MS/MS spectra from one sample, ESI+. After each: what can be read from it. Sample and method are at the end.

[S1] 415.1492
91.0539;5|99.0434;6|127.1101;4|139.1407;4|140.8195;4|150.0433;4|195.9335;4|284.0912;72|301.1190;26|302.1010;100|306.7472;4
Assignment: Ranked ion formulas (unconfirmed): C21H23N2O7+ (score 0.65, explains 70%). The first would be C21H22N2O7 as [M+H]+. Assuming C21H23N2O7+: fragment formulas: 302.1010 C16H16NO5+, 301.1190 C16H17N2O4+, 284.0912 C16H14NO4+, 99.0434 C5H7O2+, 91.0539 C7H7+. RT 10.1 min.

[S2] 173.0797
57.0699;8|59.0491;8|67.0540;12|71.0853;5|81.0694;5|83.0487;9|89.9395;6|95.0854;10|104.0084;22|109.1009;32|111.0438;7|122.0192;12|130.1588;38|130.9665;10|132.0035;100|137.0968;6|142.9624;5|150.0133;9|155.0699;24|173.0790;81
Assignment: Mass differences fit H2O to 155.0699. Fragments with one fitting formula: 155.0699 C8H11O3+, 111.0438 C6H7O2+, 95.0854 C7H11+, 81.0694 C6H9+, 71.0853 C5H11+, 67.0540 C5H7+, 59.0491 C3H7O+, 57.0699 C4H9+. RT 10.0 min.

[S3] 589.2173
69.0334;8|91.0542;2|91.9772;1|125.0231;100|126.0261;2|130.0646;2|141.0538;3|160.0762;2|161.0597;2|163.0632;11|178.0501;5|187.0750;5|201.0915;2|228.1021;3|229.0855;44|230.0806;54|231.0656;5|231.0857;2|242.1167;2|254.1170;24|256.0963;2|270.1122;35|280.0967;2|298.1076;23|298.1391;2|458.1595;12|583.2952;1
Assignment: Fragments with one fitting formula: 125.0231 C6H5O3+, 69.0334 C4H5O+. Ranked ion formulas (unconfirmed): C32H33N2O9+ (score 0.25, explains 96%). RT 10.3 min.

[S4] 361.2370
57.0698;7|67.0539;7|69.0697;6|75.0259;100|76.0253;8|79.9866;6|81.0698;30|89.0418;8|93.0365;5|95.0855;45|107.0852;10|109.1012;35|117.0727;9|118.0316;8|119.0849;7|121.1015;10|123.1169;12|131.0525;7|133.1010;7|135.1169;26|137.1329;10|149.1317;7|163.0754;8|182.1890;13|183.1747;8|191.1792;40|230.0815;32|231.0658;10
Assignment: Ion formula probably C22H33O4+. Another ion of the same compound would help confirm this. RT 10.3 min.
Peak assignments: 191.1792 = C14H23+; 183.1747 = C12H23O+; 163.0754 = C10H11O2+; 149.1317 = C11H17+; 137.1329 = C10H17+; 135.1169 = C10H15+; 133.1010 = C10H13+; 123.1169 = C9H15+; 121.1015 = C9H13+; 119.0849 = C9H11+; 109.1012 = C8H13+; 107.0852 = C8H11+; 95.0855 = C7H11+; 81.0698 = C6H9+; 69.0697 = C5H9+; 67.0539 = C5H7+; 57.0698 = C4H9+

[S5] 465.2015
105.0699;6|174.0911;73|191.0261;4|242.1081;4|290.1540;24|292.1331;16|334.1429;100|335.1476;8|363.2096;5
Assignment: Ion formula probably C26H29N2O6+. RT 10.3 min.
Peak assignments: 334.1429 = C21H20NO3+; 292.1331 = C19H18NO2+; 290.1540 = C20H20NO+; 174.0911 = C11H12NO+; 105.0699 = C8H9+

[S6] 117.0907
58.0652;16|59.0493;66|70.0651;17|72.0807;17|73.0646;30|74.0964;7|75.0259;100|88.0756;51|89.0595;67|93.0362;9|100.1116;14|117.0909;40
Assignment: The ion at 59.0493 would be the monomer if this is a proton-bound dimer. Mass differences fit C2H4 to 89.0595. Fragments with one fitting formula: 89.0595 C4H9O2+, 88.0756 C4H10NO+, 73.0646 C4H9O+, 72.0807 C4H10N+, 70.0651 C4H8N+, 59.0493 C3H7O+, 58.0652 C3H8N+. RT 10.1 min.

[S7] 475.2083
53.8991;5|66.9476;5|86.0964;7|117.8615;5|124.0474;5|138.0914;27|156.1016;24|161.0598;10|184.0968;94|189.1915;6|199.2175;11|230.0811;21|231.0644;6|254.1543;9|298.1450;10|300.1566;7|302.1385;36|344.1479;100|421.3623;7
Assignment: Fragments with one fitting formula: 156.1016 C8H14NO2+, 138.0914 C8H12NO+, 86.0964 C5H12N+. Ranked ion formulas (unconfirmed): C24H31N2O8+ (score 0.12, explains 80%). RT 10.3 min.

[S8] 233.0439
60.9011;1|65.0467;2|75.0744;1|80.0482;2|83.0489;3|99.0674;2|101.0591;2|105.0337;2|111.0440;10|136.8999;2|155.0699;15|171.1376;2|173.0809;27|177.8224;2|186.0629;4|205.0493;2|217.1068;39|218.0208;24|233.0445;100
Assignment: C12H9O5+; most likely C12H8O5 as [M+H]+. No structure assigned. RT 9.9 min.

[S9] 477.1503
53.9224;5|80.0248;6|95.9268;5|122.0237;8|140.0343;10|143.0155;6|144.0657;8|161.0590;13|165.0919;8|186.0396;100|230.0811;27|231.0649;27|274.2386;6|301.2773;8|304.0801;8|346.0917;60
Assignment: Fragments with one fitting formula: 144.0657 C6H10NO3+, 140.0343 C6H6NO3+. RT 10.0 min.

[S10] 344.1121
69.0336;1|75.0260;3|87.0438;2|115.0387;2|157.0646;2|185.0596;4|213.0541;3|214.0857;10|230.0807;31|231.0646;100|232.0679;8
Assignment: Tentatively Pestalamide A, CC(CC(=O)NC(=O)c1coc(Cc2ccccc2)cc1=O)C(=O)O (C18H17NO6, [M+H]+). Likely class: Pyrans. RT 10.3 min.
Peak assignments: 231.0646 = C13H11O4+; 230.0807 = C13H12NO3+; 214.0857 = C13H12NO2+
Candidates for C18H17NO6 [M+H]+, with the chance of each: Pestalamide A, CC(CC(=O)NC(=O)c1coc(Cc2ccccc2)cc1=O)C(=O)O: 0.52; CC(CC(=O)O)C(=O)NC(=O)c1coc(Cc2ccccc2)cc1=O (in silico): 0.03; something else: 0.45

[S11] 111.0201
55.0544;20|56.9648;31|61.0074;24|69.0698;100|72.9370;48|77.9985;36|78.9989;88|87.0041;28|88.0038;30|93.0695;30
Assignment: Unassigned. RT 9.9 min.

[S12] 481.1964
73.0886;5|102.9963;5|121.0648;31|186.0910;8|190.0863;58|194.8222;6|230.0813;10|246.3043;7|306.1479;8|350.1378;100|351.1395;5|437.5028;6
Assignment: Ion formula probably C26H29N2O7+. RT 10.1 min.
Peak assignments: 350.1378 = C21H20NO4+; 306.1479 = C20H20NO2+; 230.0813 = C13H12NO3+; 190.0863 = C11H12NO2+; 186.0910 = C12H12NO+; 121.0648 = C8H9O+

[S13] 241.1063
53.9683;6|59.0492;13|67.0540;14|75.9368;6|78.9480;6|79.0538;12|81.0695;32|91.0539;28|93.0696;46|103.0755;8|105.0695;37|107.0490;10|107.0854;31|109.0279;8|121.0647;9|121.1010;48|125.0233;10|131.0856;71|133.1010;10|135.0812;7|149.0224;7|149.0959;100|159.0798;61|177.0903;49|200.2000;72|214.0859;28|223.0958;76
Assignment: C12H17O5+; most likely C12H16O5 as [M+H]+. No structure assigned. RT 10.0 min.
Peak assignments: 223.0958 = C12H15O4+ (H2O lost); 177.0903 = C11H13O2+ (CH2O2 + H2O lost); 159.0798 = C11H11O+ (CH6O4 lost); 149.0959 = C10H13O+ (C2H4O4 lost); 135.0812 = C9H11O+; 133.1010 = C10H13+; 131.0856 = C10H11+; 125.0233 = C6H5O3+; 121.1010 = C9H13+; 121.0647 = C8H9O+; 109.0279 = C6H5O2+; 107.0854 = C8H11+; 107.0490 = C7H7O+; 105.0695 = C8H9+; 103.0755 = C5H11O2+; 93.0696 = C7H9+; 91.0539 = C7H7+; 81.0695 = C6H9+; 79.0538 = C6H7+; 67.0540 = C5H7+; 59.0492 = C3H7O+

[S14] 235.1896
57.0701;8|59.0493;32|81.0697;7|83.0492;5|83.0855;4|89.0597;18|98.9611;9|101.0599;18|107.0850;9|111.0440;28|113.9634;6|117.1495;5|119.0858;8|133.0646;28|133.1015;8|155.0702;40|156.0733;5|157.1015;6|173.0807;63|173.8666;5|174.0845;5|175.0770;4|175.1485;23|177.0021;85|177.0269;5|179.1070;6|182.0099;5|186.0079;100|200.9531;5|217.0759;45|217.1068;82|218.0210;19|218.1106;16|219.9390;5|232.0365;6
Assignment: Fragments with one fitting formula: 89.0597 C4H9O2+, 59.0493 C3H7O+, 57.0701 C4H9+. RT 9.9 min.

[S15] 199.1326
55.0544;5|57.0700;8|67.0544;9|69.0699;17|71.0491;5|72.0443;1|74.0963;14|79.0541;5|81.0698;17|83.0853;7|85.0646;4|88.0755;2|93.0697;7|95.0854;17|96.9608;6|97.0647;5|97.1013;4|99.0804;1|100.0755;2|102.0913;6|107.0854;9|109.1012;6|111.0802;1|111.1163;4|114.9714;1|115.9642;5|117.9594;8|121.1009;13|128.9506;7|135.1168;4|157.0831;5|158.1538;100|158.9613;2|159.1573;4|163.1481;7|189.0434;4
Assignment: Ion formula probably C11H19O3+. Much of the strong signal is not assigned to this ion. RT 10.3 min.

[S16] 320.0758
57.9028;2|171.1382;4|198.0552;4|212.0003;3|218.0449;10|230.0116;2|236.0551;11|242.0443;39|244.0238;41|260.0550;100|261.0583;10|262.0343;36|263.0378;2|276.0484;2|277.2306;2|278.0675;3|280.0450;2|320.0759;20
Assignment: C15H14NO7+; most likely C15H13NO7 as [M+H]+. No structure assigned. RT 10.3 min.
Peak assignments: 320.0759 = C15H14NO7+ (precursor); 262.0343 = C12H8NO6+ (C3H6O lost); 260.0550 = C13H10NO5+ (C2H4O2 lost); 242.0443 = C13H8NO4+ (C2H6O3 lost); 236.0551 = C11H10NO5+ (C4H4O2 lost); 218.0449 = C11H8NO4+

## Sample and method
Listed for the study as a whole: Aspergillaceae sp., Meruliaceae sp.
Instrument: Q Exactive Plus
Run details: method: reverse phase LC-MS/MS, Q Exactive Plus; extract: ethanol swab extract; material: surface swab of wetted wood coupon (microbial growth)
Title: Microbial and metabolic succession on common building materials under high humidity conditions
Keywords: metabolomics, built environment, wood
Accession: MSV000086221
